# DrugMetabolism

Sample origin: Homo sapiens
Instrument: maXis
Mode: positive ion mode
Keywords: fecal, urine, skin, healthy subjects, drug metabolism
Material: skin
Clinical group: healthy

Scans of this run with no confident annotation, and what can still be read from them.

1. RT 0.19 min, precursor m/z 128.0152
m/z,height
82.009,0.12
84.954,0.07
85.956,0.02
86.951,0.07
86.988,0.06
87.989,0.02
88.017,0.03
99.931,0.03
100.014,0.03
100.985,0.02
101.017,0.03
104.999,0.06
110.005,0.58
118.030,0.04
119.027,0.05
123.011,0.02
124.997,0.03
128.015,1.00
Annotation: Tentatively Pyrithione, On1ccccc1=S (C5H5NOS, [M+H]+). Likely class: Pyridines and derivatives. Confidence 0.64.
Fragment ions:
  86.988: C3H3OS+ (C2H3N lost)
  110.005: C5H4NS+ (H2O lost)
  128.015: C5H6NOS+ (precursor)
Candidates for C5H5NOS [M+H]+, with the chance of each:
  Pyrithione, On1ccccc1=S: 64%
  other: 36%

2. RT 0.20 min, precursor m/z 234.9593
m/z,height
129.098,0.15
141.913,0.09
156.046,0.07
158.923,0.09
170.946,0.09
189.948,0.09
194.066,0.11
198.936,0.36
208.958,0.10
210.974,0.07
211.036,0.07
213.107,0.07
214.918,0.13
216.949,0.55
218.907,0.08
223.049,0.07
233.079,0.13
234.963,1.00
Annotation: Precursor loses H2O to 216.949, 2 H2O to 198.936. Tentative formulas, best first: C5H9Cl2O4S+ (score 0.12, explains 32%).

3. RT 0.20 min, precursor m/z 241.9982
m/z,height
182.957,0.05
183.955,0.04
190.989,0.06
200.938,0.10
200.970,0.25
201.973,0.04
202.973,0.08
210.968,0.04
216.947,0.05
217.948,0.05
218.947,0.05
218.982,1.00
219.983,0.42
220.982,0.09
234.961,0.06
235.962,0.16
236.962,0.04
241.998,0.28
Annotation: Likely inorganic or metal-containing ion. Confidence 0.80.

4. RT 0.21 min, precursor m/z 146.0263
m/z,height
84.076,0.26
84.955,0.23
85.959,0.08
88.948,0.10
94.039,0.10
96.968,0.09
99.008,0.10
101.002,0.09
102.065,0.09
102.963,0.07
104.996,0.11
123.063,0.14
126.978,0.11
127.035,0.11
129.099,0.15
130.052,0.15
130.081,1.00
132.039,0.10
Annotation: Best ion formula, uncertain: C5H8NO2S+. Another ion of the same compound would help confirm this. Much of the strong signal is not assigned to this ion.

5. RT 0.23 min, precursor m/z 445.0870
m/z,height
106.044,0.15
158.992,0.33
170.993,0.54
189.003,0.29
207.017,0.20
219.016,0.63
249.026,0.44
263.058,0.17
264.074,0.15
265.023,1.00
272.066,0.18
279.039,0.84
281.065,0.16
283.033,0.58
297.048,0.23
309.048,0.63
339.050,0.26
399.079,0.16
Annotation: Likely metal adduct ion. Confidence 0.86.

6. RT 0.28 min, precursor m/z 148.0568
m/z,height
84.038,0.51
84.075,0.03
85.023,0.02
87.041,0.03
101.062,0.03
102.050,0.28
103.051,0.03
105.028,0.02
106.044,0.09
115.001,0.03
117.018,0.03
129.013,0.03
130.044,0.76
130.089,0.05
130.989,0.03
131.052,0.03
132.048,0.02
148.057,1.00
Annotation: Best ion formula, uncertain: C3H11NNaO4+. Another ion of the same compound would help confirm this.

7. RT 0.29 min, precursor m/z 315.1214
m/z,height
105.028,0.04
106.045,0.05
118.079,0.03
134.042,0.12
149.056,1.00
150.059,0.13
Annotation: Best ion formula, uncertain: C18H19O5+. A better scan would help confirm this. Much of the strong signal is not assigned to this ion.

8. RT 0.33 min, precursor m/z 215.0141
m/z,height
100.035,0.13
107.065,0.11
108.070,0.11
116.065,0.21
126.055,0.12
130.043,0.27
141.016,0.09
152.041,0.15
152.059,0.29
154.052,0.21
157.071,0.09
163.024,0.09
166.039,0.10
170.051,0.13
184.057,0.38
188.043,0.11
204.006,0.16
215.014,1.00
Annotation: Composition C6H8NaO7+; not identified further. Another ion of the same compound would help confirm this.

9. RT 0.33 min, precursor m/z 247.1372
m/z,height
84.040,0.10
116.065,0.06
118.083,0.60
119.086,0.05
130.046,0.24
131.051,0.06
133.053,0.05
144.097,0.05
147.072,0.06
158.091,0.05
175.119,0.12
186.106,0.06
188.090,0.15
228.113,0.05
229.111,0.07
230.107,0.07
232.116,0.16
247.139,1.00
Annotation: Best ion formula, uncertain: C9H19N4O4+. A better scan would help confirm this. Confidence 0.69.
Fragment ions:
  158.091: C6H12N3O2+ (C3H7NO2 lost)
  175.119: C6H15N4O2+ (C3H4O2 lost)
  188.090: C8H14NO4+ (CH5N3 lost)
  247.139: C9H19N4O4+ (precursor)
Candidates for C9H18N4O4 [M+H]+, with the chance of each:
  Octopine, CC(NC(CCCNC(=N)N)C(=O)O)C(=O)O: 8%
  CC(O)C(=O)NC(CCCNC(=N)N)C(=O)O (in silico): 3%
  other: 89%

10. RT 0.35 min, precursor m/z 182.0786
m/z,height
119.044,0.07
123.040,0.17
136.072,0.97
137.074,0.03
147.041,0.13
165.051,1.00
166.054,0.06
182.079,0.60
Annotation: Best ion formula, uncertain: C7H13NNaO3+. A better scan would help confirm this. Confidence 0.75.
Fragment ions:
  123.040: C5H8NaO2+ (C2H5NO lost)
  136.072: C6H11NNaO+ (CH2O2 lost)
  165.051: C7H10NaO3+ (NH3 lost)
  182.079: C7H13NNaO3+ (precursor)

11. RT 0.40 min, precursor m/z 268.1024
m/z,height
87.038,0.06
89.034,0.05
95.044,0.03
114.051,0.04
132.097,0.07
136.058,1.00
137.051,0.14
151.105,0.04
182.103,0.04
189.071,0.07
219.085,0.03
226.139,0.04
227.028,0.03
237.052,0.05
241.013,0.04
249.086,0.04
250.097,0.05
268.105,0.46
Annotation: Ion C10H14N5O4+, likely [M+H]+ of C10H13N5O4; structure open. A better scan would help confirm this. Confidence 0.84.
Fragment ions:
  89.034: C2H5N2O2+
  182.103: C7H12N5O+ (C3H2O3 lost)
  268.105: C10H14N5O4+ (precursor)
Candidates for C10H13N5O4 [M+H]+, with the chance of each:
  Adenosine, Nc1ncnc2c1ncn2C1OC(CO)C(O)C1O: 14%
  other: 86%

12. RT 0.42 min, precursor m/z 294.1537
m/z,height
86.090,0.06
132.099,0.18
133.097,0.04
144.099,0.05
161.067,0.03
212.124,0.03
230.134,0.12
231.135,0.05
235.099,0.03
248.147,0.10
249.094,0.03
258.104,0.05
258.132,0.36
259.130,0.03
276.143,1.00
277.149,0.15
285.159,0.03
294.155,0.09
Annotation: Ion C12H24NO7+, likely [M+H]+ of C12H23NO7; structure open. Confidence 0.79.
Fragment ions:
  248.147: C11H22NO5+ (CH2O2 lost)
  258.132: C12H20NO5+ (2 H2O lost)
  276.143: C12H22NO6+ (H2O lost)
  294.155: C12H24NO7+ (precursor)

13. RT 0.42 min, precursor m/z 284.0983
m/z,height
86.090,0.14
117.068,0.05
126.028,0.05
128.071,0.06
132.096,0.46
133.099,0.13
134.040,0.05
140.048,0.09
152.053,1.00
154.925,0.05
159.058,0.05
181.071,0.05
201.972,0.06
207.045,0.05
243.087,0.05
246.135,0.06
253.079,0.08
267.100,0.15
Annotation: Ion C10H14N5O5+, likely [M+H]+ of C10H13N5O5; structure open. A better scan would help confirm this. Confidence 0.77.
Fragment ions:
  126.028: C4H4N3O2+
  128.071: C6H10NO2+
  181.071: C7H9N4O2+

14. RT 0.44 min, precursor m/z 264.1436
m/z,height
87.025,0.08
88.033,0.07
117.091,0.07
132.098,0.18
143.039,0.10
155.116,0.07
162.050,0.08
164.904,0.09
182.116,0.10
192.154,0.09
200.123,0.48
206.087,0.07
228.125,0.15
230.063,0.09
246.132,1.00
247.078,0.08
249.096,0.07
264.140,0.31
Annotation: Best ion formula, uncertain: C11H22NO6+. A better scan would help confirm this. Confidence 0.81.
Fragment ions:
  117.091: C6H13O2+
  182.116: C10H16NO2+ (CH6O4 lost)
  246.132: C11H20NO5+ (H2O lost)
  264.140: C11H22NO6+ (precursor)

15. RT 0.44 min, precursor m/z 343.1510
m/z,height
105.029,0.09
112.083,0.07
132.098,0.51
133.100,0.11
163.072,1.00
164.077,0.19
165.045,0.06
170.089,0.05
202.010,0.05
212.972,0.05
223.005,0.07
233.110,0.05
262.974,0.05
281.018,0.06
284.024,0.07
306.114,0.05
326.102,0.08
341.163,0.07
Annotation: Composition C20H23O5+; not identified further. A better scan would help confirm this. Much of the strong signal is not assigned to this ion.

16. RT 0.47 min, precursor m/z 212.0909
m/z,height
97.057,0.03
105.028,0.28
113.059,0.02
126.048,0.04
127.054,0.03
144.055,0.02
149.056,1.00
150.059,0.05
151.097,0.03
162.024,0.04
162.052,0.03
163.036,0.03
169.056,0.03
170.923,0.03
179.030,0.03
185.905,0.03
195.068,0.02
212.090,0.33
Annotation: Ion C10H14NO4+, likely [M+NH4]+ of C10H10O4; structure open. Much of the strong signal is not assigned to this ion.

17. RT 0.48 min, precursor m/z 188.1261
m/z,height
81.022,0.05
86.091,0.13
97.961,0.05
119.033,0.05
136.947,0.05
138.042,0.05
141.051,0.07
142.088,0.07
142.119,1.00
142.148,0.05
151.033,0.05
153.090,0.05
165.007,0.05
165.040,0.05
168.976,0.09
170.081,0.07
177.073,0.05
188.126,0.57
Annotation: Best ion formula, uncertain: C9H18NO3+. A better scan would help confirm this.

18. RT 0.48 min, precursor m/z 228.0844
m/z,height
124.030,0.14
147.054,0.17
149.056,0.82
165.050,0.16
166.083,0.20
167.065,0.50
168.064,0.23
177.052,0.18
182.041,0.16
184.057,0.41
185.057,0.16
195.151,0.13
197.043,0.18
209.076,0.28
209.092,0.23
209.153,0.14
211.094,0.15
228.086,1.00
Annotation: Precursor loses CH5N to 197.043, C2H6O to 182.041, C2H4O2 to 168.064.

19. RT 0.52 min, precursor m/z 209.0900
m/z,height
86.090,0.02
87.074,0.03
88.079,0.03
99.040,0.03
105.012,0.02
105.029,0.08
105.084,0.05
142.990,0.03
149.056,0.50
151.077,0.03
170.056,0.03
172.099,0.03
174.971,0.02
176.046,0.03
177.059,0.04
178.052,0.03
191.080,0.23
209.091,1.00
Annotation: Best ion formula, uncertain: C10H13N2O3+. A better scan would help confirm this.

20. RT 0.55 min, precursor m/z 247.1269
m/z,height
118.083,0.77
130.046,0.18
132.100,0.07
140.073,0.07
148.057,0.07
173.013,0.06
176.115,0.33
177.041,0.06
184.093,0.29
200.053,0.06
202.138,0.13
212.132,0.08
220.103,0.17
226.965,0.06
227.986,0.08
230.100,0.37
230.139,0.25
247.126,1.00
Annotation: Best ion formula, uncertain: C10H19N2O5+.

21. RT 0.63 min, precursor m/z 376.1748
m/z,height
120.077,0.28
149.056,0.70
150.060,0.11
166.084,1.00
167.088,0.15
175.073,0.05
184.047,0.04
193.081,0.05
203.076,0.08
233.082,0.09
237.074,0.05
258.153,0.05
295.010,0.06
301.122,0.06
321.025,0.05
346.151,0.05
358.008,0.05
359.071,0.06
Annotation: Best ion formula, uncertain: C20H26NO6+. Confidence 0.58.
Fragment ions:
  166.084: C9H12NO2+
  237.074: C12H13O5+

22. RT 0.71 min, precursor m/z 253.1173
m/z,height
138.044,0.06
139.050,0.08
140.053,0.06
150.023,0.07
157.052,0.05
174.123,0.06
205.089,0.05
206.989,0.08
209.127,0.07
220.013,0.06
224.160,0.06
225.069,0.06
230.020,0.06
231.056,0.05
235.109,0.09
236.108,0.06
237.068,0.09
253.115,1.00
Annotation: Best ion formula, uncertain: C12H17N2O4+. A better scan would help confirm this.

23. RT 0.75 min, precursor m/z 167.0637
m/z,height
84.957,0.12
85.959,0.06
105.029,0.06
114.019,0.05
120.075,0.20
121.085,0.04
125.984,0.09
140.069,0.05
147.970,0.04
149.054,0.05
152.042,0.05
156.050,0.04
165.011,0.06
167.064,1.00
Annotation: Precursor loses H2O to 149.054.

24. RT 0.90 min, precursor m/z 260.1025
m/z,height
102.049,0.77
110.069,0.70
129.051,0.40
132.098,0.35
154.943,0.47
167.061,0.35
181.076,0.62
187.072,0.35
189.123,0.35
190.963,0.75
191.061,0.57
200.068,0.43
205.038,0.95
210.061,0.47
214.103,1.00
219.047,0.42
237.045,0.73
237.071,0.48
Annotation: Best ion formula, uncertain: C13H14N3O3+. A better scan would help confirm this. Much of the strong signal is not assigned to this ion.

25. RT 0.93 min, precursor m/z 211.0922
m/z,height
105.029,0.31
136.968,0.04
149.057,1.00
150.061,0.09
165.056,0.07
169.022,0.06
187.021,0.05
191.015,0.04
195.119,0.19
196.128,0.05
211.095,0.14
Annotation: Best ion formula, uncertain: C9H16NaO4+. A better scan would help confirm this. Confidence 0.75.
Fragment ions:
  149.057: C7H10NaO2+ (C2H6O2 lost)
  211.095: C9H16NaO4+ (precursor)
